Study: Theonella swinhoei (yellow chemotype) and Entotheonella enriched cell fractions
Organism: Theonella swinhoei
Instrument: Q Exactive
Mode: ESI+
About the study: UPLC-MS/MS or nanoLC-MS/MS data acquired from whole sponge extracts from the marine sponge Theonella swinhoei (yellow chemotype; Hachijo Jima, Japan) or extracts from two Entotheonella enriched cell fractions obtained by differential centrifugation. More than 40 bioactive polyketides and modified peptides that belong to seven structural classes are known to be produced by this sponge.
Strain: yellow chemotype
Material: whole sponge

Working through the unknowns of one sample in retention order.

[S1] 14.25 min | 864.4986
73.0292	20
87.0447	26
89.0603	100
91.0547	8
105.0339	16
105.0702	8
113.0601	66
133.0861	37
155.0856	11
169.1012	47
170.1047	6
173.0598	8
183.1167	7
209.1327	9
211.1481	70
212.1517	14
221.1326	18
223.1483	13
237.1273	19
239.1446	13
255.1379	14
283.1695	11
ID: Small ions: 113.0601 C6H9O2+, 105.0702 C8H9+, 91.0547 C7H7+, 89.0603 C4H9O2+, 87.0447 C4H7O2+, 73.0292 C3H5O2+. No formula scored well. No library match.

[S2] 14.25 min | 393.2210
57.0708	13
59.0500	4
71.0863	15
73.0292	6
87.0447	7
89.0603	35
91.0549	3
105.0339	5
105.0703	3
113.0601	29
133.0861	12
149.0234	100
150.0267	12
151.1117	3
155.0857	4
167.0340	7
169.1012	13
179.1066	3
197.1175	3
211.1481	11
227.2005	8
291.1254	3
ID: Small ions: 113.0601 C6H9O2+, 89.0603 C4H9O2+, 87.0447 C4H7O2+, 73.0292 C3H5O2+, 71.0863 C5H11+. No formula scored well. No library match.

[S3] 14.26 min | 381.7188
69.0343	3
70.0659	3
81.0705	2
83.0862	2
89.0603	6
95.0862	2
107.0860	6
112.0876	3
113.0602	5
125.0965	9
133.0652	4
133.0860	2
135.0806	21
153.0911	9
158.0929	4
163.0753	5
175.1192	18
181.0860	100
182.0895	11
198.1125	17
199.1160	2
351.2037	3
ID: Small ions: 125.0965 C8H13O+, 107.0860 C8H11+, 89.0603 C4H9O2+. No formula scored well. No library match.

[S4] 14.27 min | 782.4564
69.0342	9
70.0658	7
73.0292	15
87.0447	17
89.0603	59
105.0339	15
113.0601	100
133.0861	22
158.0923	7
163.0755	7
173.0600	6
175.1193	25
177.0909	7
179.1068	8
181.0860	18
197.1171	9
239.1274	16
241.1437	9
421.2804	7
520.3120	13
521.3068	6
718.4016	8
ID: Small ions: 113.0601 C6H9O2+, 89.0603 C4H9O2+, 87.0447 C4H7O2+, 73.0292 C3H5O2+, 70.0658 C4H8N+, 69.0342 C4H5O+. No formula scored well. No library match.

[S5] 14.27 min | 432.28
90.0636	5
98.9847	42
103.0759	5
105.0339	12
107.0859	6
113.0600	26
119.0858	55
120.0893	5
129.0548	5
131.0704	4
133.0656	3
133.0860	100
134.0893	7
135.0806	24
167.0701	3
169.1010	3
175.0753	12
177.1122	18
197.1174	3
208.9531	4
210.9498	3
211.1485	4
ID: Small ions: 119.0858 C9H11+, 113.0600 C6H9O2+, 107.0859 C8H11+, 103.0759 C5H11O2+. No formula scored well. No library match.

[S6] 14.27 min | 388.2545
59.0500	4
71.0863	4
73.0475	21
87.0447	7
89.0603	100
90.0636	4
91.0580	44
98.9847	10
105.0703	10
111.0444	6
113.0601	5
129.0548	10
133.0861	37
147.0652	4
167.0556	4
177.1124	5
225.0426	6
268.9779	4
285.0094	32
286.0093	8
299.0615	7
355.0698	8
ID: Small ions: 129.0548 C6H9O3+, 111.0444 C6H7O2+, 105.0703 C8H9+, 89.0603 C4H9O2+, 87.0447 C4H7O2+. No formula scored well. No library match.

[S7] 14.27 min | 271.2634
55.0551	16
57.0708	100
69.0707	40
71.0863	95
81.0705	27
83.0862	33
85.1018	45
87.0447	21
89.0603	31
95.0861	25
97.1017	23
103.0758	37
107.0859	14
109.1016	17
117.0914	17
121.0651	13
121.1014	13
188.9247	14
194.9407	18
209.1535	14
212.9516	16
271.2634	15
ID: Small ions: 103.0758 C5H11O2+, 97.1017 C7H13+, 89.0603 C4H9O2+, 87.0447 C4H7O2+, 85.1018 C6H13+, 83.0862 C6H11+, 71.0863 C5H11+, 69.0707 C5H9+. No formula scored well. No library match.

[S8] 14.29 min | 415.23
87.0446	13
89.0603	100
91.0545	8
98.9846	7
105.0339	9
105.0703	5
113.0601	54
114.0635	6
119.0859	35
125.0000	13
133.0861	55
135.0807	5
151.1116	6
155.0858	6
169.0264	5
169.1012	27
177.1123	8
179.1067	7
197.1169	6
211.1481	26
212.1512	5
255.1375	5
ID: Small ions: 155.0858 C12H11+, 135.0807 C9H11O+, 119.0859 C9H11+, 113.0601 C6H9O2+, 105.0703 C8H9+, 91.0545 C7H7+, 89.0603 C4H9O2+, 87.0446 C4H7O2+. No formula scored well. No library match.
